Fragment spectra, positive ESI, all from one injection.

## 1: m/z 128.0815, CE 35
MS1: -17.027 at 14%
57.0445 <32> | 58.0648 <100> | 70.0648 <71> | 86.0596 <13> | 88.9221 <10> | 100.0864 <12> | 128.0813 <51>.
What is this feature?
Likely formula C5H9N3O ([M+H]+, ion C5H10N3O+). (p = 0.83). RT = 258 s.
Peak formulas, by exact mass: m/z 57.0445 C2H5N2+ (loss of C3H5NO); m/z 58.0648 C3H8N+ (loss of C2H2N2O); m/z 70.0648 C4H8N+ (loss of CH2N2O); m/z 86.0596 C4H8NO+ (loss of CH2N2); m/z 100.0864 C4H10N3+ (loss of CO); m/z 128.0813 C5H10N3O+ precursor

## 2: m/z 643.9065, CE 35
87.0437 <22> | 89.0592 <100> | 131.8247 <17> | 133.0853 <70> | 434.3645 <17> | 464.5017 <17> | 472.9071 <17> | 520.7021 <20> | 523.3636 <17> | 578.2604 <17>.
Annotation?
No formula scored well. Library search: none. The spectrum may be mixed. RT = 258 s

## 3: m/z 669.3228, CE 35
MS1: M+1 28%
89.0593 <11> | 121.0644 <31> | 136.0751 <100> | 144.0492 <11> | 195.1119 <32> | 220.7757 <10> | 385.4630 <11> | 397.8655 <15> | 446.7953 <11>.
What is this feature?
No formula scored well. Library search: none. RT = 259 s

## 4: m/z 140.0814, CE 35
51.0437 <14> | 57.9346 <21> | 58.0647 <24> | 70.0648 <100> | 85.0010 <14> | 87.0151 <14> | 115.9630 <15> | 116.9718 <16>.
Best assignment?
Ion formula C6H10N3O+; adduct and structure open. This scan alone may not settle the call. (p = 0.96) The spectrum may be mixed. RT = 259 s.
Peak formulas, by exact mass: m/z 58.0647 C3H8N+ (loss of C3H2N2O); m/z 70.0648 C4H8N+ (loss of C2H2N2O)

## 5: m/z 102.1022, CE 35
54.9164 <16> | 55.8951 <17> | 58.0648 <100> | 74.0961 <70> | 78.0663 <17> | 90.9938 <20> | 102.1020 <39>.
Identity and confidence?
Likely formula C4H11N3 ([M+H]+, ion C4H12N3+). The spectrum may be mixed. RT = 259 s

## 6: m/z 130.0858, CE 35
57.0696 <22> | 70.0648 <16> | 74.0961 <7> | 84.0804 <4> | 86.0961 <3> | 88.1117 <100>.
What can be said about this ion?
Likely formula C6H11NO2 ([M+H]+, ion C6H12NO2+). The spectrum may be mixed. RT = 259 s

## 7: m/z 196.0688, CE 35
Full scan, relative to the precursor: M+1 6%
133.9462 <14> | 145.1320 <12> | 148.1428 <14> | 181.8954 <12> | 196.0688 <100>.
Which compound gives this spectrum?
Ion formula C6H11N3NaO3+; adduct and structure open. This ion alone may not settle the call. RT = 260 s

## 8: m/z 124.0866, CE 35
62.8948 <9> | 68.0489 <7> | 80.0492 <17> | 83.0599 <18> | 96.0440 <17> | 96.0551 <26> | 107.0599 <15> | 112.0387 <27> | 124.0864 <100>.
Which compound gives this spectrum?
Ion formula C6H10N3+; adduct and structure open. (p = 1.00). RT = 262 s.
Peak formulas, by exact mass: m/z 68.0489 C4H6N+ (loss of C2H4N2); m/z 80.0492 C5H6N+ (loss of CH4N2); m/z 83.0599 C4H7N2+ (loss of C2H3N); m/z 96.0551 C4H6N3+ (loss of C2H4); m/z 107.0599 C6H7N2+ (loss of NH3); m/z 124.0864 C6H10N3+ precursor

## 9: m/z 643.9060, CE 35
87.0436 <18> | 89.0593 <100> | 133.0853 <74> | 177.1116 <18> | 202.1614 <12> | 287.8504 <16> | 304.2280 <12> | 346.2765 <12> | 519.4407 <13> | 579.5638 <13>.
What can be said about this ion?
No formula scored well. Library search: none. The spectrum may be mixed. RT = 262 s

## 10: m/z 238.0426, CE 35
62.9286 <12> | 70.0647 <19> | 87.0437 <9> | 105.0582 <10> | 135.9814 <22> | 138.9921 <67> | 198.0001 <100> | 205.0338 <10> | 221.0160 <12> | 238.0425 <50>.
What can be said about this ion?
Precursor loses NH3 to 221.0160. No formula scored well. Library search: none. RT = 263 s

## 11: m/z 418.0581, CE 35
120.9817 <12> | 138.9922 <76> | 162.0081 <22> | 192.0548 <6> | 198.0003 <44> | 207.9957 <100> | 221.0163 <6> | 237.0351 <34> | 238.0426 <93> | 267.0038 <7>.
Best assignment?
Likely metal adduct ion. (p = 0.74). RT = 263 s

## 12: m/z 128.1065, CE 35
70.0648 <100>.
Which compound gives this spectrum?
Likely formula C7H13NO ([M+H]+, ion C7H14NO+). (p = 0.71). RT = 264 s.
Peak formulas, by exact mass: m/z 70.0648 C4H8N+ (loss of C3H6O)

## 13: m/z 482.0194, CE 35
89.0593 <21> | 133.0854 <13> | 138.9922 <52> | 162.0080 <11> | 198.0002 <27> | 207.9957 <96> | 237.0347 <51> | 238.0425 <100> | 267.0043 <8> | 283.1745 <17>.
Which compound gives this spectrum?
No formula scored well. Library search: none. RT = 264 s

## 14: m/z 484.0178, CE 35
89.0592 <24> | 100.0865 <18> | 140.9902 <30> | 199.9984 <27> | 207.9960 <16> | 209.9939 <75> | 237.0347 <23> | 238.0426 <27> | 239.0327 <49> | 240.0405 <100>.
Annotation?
No formula scored well. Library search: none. The spectrum may be mixed. RT = 265 s

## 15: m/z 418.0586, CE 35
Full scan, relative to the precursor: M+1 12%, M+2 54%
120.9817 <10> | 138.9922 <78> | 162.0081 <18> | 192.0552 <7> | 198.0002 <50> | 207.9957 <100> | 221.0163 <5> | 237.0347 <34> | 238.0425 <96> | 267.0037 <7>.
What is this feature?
Likely metal adduct ion. (p = 0.74). RT = 266 s

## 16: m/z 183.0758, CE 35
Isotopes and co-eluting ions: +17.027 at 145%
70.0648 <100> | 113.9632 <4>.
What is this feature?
Likely formula C8H10N2O3 ([M+H]+, ion C8H11N2O3+). (p = 0.90). RT = 267 s.
Peak formulas, by exact mass: m/z 70.0648 C4H8N+

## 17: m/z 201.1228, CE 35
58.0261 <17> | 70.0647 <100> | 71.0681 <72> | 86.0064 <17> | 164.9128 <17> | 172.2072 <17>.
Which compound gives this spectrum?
Likely formula C9H16N2O3 ([M+H]+, ion C9H17N2O3+). RT = 267 s

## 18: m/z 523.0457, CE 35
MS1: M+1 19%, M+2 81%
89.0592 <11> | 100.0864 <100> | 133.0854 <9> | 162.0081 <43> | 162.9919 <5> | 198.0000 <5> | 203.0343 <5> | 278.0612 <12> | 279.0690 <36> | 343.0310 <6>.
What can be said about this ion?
Formula candidates: C12H21N4O15P2+ 0.31. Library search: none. RT = 267 s

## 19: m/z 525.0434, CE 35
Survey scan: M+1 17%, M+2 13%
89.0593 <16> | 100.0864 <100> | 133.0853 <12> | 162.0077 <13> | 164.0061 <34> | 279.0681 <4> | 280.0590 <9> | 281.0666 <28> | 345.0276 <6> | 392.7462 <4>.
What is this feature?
No formula scored well. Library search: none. RT = 268 s

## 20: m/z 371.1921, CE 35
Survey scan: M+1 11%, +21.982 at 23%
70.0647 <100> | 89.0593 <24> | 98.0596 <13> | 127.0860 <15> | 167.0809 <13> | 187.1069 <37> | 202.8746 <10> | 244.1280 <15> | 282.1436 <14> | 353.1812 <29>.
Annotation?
Precursor loses H2O to 353.1812. Formula candidates: C16H27N4O6+ 0.65. If right, neutral C16H26N4O6, [M+H]+. Under C16H27N4O6+: peaks explained: 353.1812 C16H25N4O5+, 282.1436 C13H20N3O4+, 244.1280 C10H18N3O4+, 187.1069 C8H15N2O3+, 167.0809 C8H11N2O2+, 127.0860 C6H11N2O+, 98.0596 C5H8NO+, 89.0593 C4H9O2+, 70.0647 C4H8N+. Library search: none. RT = 268 s

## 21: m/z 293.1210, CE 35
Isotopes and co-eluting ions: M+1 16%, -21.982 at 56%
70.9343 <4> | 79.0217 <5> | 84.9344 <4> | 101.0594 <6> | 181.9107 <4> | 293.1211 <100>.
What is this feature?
Best ion formula, uncertain: C11H18N4NaO4+. This scan alone may not settle the call. RT = 269 s

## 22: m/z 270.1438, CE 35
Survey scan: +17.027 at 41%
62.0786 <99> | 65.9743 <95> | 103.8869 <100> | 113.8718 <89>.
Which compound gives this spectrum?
Best ion formula, uncertain: C12H20N3O4+. This scan alone may not settle the call. Much of the strong signal is not assigned to this ion. RT = 269 s

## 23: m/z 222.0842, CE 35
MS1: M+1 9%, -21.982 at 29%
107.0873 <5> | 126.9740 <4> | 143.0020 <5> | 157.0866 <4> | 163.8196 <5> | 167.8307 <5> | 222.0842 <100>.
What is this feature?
Ion formula C8H13N3NaO3+; adduct and structure open. This ion alone may not settle the call. RT = 271 s

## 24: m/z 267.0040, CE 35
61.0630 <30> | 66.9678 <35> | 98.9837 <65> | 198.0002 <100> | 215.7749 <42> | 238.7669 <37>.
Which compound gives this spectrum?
Likely inorganic or metal-containing ion. (p = 0.65). RT = 271 s

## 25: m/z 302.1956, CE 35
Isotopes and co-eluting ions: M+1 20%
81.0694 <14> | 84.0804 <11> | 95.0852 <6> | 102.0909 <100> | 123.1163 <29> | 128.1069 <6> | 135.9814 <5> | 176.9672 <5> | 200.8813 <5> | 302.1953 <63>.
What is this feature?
[M+H]+ of C15H27NO5; best candidate, uncertain: CC1(C)CC(OC(=O)CCC(=O)O)CC(C)(C)N1CCO. (p = 0.64). RT = 271 s.
Ranked candidates for C15H27NO5 [M+H]+: CC1(C)CC(OC(=O)CCC(=O)O)CC(C)(C)N1CCO (0.64); CC1(C)CC(O)CC(C)(C)N1CCOC(=O)CCC(=O)O (0.05); CCON1C(C)(C)CC(OC(=O)CCC(=O)O)CC1(C)C (0.04); CC(O)N1C(C)(C)CC(OC(=O)CCC(=O)O)CC1(C)C (0.03); something else (0.24)
Peak formulas, by exact mass: m/z 81.0694 C6H9+; m/z 84.0804 C5H10N+; m/z 95.0852 C7H11+; m/z 102.0909 C5H12NO+; m/z 123.1163 C9H15+; m/z 128.1069 C7H14NO+; m/z 302.1953 C15H28NO5+ precursor

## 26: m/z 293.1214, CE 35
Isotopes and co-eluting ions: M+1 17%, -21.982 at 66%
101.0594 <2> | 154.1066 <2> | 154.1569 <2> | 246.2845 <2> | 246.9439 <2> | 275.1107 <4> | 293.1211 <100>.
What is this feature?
Best ion formula, uncertain: C11H18N4NaO4+. This scan alone may not settle the call. (p = 0.81). RT = 271 s.
Peak formulas, by exact mass: m/z 101.0594 C5H9O2+; m/z 275.1107 C11H16N4NaO3+ (loss of H2O); m/z 293.1211 C11H18N4NaO4+ precursor

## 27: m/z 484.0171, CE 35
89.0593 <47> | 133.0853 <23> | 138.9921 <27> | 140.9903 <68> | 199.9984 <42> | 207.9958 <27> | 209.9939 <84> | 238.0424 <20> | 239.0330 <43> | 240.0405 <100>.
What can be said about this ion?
No formula scored well. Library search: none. The spectrum may be mixed. RT = 272 s

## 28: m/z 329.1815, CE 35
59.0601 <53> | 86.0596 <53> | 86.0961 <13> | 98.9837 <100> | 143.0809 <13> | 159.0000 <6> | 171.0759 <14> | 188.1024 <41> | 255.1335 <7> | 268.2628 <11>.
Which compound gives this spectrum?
Best ion formula, uncertain: C14H25N4O5+. (p = 0.53) The spectrum may be mixed. RT = 274 s.
Peak formulas, by exact mass: m/z 59.0601 C2H7N2+; m/z 86.0596 C4H8NO+; m/z 86.0961 C5H12N+; m/z 143.0809 C6H11N2O2+; m/z 171.0759 C7H11N2O3+; m/z 188.1024 C7H14N3O3+; m/z 255.1335 C12H19N2O4+ (loss of C2H6N2O)

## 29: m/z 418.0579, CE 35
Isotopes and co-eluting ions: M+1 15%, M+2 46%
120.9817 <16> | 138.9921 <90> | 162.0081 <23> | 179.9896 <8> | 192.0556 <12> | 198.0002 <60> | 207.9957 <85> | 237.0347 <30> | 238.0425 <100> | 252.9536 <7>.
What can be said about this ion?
Likely metal adduct ion. (p = 0.74). RT = 274 s

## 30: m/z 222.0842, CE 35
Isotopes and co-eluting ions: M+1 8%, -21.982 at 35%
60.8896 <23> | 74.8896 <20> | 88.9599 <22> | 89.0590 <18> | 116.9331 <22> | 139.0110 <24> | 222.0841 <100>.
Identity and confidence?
Ion formula C8H13N3NaO3+; adduct and structure open. This ion alone may not settle the call. RT = 274 s

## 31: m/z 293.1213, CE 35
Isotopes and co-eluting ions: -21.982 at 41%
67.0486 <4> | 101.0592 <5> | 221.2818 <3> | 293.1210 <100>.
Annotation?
Best ion formula, uncertain: C11H18N4NaO4+. This scan alone may not settle the call. RT = 274 s

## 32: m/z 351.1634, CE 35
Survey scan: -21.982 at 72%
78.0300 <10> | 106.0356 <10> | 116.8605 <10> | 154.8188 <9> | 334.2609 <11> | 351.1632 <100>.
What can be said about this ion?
Best ion formula, uncertain: C14H24N4NaO5+. This ion alone may not settle the call. RT = 276 s

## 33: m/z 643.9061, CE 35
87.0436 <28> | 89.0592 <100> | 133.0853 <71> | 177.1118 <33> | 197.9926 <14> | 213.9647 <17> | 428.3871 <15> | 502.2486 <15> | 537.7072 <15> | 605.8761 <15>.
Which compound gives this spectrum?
No formula scored well. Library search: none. The spectrum may be mixed. RT = 276 s

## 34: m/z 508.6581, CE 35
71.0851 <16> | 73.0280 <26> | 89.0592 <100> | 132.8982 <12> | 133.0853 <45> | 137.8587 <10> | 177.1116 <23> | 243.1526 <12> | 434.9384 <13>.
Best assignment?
No formula scored well. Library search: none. The spectrum may be mixed. RT = 277 s

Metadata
Organism or sample type: Homo sapiens
MS platform: Obitrap ID-X Tribrid
Study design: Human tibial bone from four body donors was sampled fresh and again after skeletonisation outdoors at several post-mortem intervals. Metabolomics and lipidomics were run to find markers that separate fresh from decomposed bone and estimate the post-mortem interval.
Clinical group: deceased body donor
Material: tibial bone
Method: HILIC, positive ESI, metabolomics
Decomposition stage: Fresh
Time: 2-10 days (fresh, pre-placement)
Study: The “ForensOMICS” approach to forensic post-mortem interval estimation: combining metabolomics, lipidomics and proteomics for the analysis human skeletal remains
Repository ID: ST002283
